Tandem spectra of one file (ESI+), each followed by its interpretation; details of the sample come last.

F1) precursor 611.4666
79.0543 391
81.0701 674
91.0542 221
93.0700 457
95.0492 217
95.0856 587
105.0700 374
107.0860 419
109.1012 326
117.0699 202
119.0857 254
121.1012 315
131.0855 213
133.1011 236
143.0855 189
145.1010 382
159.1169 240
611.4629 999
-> Tentative formulas, best first: C39H63O5+ (100% of fragment height). Under C39H63O5+: fragments: 159.1169 C12H15+, 145.1010 C11H13+, 143.0855 C11H11+, 133.1011 C10H13+, 131.0855 C10H11+, 121.1012 C9H13+, 119.0857 C9H11+, 117.0699 C9H9+, 109.1012 C8H13+, 107.0860 C8H11+, 105.0700 C8H9+, 95.0856 C7H11+, 95.0492 C6H7O+, 93.0700 C7H9+, 91.0542 C7H7+, 81.0701 C6H9+, 79.0543 C6H7+. Retention time: 854 s.

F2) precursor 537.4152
71.0858 265 [C5H11+]
79.0544 542 [C6H7+]
81.0700 475 [C6H9+]
91.0541 407 [C7H7+]
93.0699 570 [C7H9+]
95.0493 229 [C6H7O+]
95.0856 355 [C7H11+]
105.0699 347 [C8H9+]
107.0857 185 [C8H11+]
119.0859 222 [C9H11+]
129.0699 175 [C10H9+]
147.1169 470 [C11H15+]
171.1169 380 [C13H15+]
207.1380 318 [C13H19O2+]
281.1747 742 [C16H25O4+]
282.2793 380
313.2730 738 [C19H37O3+]
519.4045 999 [C32H55O5+]
-> Tentative composition C32H57O6+. Confidence 0.78. Retention time: 860 s.

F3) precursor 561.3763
83.0855 18 [C6H11+]
249.1097 424 [C12H18NaO4+]
305.1348 128 [C15H22NaO5+]
313.2756 19
561.3759 999 [precursor]
-> Tentative composition C31H54NaO7+. Confidence 0.69. Retention time: 880 s.

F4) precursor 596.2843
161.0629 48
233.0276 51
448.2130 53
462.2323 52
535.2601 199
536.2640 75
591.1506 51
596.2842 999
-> Tentative formulas, best first: C28H47NNaO9S+ (88% of fragment height). Retention time: 886 s.

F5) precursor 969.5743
73.0286 27 [C3H5O2+]
76.0103 32
81.0699 42 [C6H9+]
85.0286 105 [C4H5O2+]
91.0391 58 [C3H7O3+]
97.0285 108 [C5H5O2+]
125.9763 41
188.8049 30
203.0528 33 [C6H12NaO6+]
275.8618 27
347.0920 40 [C21H15O5+]
551.2782 47
659.3685 40
969.5747 999 [precursor]
-> C49H86NaO17+; most likely C49H86O17 as [M+Na]+. No structure assigned. A better scan would help confirm this. Confidence 0.72. Retention time: 887 s.

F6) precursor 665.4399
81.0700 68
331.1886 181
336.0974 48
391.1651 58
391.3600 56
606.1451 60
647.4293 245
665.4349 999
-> Mass differences fit H2O to 647.4293. By mass alone: 81.0700 C6H9+. Retention time: 891 s.

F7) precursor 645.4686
217.1099 21
313.2735 23 [C19H37O3+]
320.7191 22
333.2036 361 [C18H30NaO4+]
389.2305 131 [C21H34NaO5+]
416.3628 24
507.5966 25
566.0223 24
579.7150 26
645.4709 999 [precursor]
-> Tentative composition C37H66NaO7+. Confidence 0.56. Retention time: 912 s.

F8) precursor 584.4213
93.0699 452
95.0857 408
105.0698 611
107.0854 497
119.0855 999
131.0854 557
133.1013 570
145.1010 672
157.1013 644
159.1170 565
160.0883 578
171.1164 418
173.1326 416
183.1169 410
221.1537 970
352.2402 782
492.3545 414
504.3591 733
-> By mass alone: 173.1326 C13H17+, 171.1164 C13H15+, 159.1170 C12H15+, 157.1013 C12H13+, 145.1010 C11H13+, 133.1013 C10H13+, 131.0854 C10H11+, 119.0855 C9H11+, 107.0854 C8H11+, 105.0698 C8H9+, 95.0857 C7H11+, 93.0699 C7H9+. Tentative formulas, best first: C38H54N3O2+ (96% of fragment height). Retention time: 916 s.

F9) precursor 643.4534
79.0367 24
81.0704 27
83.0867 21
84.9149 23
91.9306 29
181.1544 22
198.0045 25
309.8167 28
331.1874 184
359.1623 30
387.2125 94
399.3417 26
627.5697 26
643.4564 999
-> Tentative composition C37H64NaO7+. Retention time: 921 s.

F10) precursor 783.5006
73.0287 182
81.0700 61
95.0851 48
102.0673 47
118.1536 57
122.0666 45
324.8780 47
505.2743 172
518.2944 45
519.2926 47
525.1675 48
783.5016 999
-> Tentative composition C44H72NaO10+. Retention time: 924 s.

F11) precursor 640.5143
73.0288 205 [C3H5O2+]
79.0545 293 [C6H7+]
81.0701 450 [C6H9+]
85.1013 205 [C6H13+]
90.9767 999
91.0542 263 [C7H7+]
93.0699 330 [C7H9+]
95.0856 481 [C7H11+]
107.0858 208 [C8H11+]
109.1014 223 [C8H13+]
119.0857 205 [C9H11+]
220.9347 501
275.1998 226 [C18H27O2+]
288.9215 819
313.2724 666
507.4039 797 [C31H55O5+]
599.4254 300
626.6050 225
-> Tentative composition C37H70NO7+. Confidence 0.76. Retention time: 929 s.

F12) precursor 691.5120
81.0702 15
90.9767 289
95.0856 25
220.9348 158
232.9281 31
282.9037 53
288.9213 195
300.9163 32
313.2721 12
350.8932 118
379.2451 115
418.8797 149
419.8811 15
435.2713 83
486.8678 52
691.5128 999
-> Likely inorganic or metal-containing ion. Confidence 0.80. Retention time: 929 s.

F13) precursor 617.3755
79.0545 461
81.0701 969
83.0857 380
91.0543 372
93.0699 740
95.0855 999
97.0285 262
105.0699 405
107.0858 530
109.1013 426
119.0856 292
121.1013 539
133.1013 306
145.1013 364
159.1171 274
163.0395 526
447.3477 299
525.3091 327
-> By mass alone: 159.1171 C12H15+, 145.1013 C11H13+, 133.1013 C10H13+, 121.1013 C9H13+, 119.0856 C9H11+, 109.1013 C8H13+, 107.0858 C8H11+, 105.0699 C8H9+, 97.0285 C5H5O2+, 95.0855 C7H11+, 93.0699 C7H9+, 91.0543 C7H7+, 83.0857 C6H11+, 81.0701 C6H9+, 79.0545 C6H7+. Tentative formulas, best first: C29H53N4O10+ (92% of fragment height); C39H54O4P+ (92% of fragment height). Retention time: 930 s.

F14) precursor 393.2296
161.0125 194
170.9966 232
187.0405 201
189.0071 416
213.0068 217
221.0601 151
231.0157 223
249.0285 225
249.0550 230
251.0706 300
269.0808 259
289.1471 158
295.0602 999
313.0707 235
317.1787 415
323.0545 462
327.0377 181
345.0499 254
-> Unknown. Retention time: 931 s.

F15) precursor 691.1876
83.0493 530 [C5H7O+]
85.0286 128 [C4H5O2+]
93.0336 209 [C6H5O+]
95.0492 373 [C6H7O+]
99.0077 164 [C4H3O3+]
111.0442 999 [C6H7O2+]
121.0285 90 [C7H5O2+]
129.0547 418 [C6H9O3+]
139.0391 485 [C7H7O3+]
157.0498 355 [C7H9O4+]
175.0603 71 [C7H11O5+]
227.0551 109 [C10H11O6+]
273.0604 256 [C11H13O8+]
279.0647 58 [C17H11O4+]
401.1083 72 [C17H21O11+]
429.1036 95 [C18H21O12+]
447.1137 836 [C18H23O13+]
447.3466 87
-> Tentative composition C32H35O17+. Confidence 0.64. Retention time: 935 s.

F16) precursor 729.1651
83.0492 47 [C5H7O+]
111.0442 77 [C6H7O2+]
139.0392 62 [C7H7O3+]
147.0442 46 [C9H7O2+]
157.0496 42 [C7H9O4+]
163.0394 111 [C9H7O3+]
197.0424 40 [C7H10NaO5+]
295.0607 25 [C17H11O5+]
363.0473 24 [C18H12NaO7+]
377.0848 61 [C16H18NaO9+]
509.1070 72
537.1033 86 [C27H21O12+]
555.1102 56 [C25H24NaO13+]
665.1439 46
683.1620 65
693.1401 39
711.1566 158
729.1647 999 [precursor]
-> C32H34NaO18+; most likely C32H34O18 as [M+Na]+. No structure assigned. A better scan would help confirm this. Confidence 0.87. Retention time: 936 s.
Structure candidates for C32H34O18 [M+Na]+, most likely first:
O=C(OC1CC(O)(C(=O)O)CC(O)C1O)C1=Cc2cc(O)c(O)cc2C(c2ccc(O)c(O)c2)C1C(=O)OC1CC(O)(C(=O)O)CC(O)C1O, p=26%
O=C(C=Cc1ccc(O)c2c1C(C(=O)OC1CC(O)(C(=O)O)CC(O)C1O)C(c1ccc(O)c(O)c1)O2)OC1CC(O)(C(=O)O)CC(O)C1O, p=6%
O=C(C=Cc1cc(O)c2c(c1)C(c1ccc(O)c(O)c1)C(C(=O)OC1CC(O)(C(=O)O)CC(O)C1O)O2)OC1CC(O)(C(=O)O)CC(O)C1O, p=6%
O=C(C=Cc1cc(O)c2c(c1)C(C(=O)OC1CC(O)(C(=O)O)CC(O)C1O)C(c1ccc(O)c(O)c1)O2)OC1CC(O)(C(=O)O)CC(O)C1O, p=5%
O=C(C=Cc1cc(O)c(O)c(-c2cc(C=CC(=O)OC3CC(O)(C(=O)O)CC(O)C3O)cc(O)c2O)c1)OC1CC(O)(C(=O)O)CC(O)C1O, p=5%
other, p=52%

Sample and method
Organism: Solanum lycopersicum
MS platform: Q Exactive
Extract: methanol-water (1:1)
Time: 3 days post planting
Material: Seedling
Method: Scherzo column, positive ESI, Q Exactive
Data set: Tomato Endophyte Positive Mode
Keywords: Tomato, Endophyte
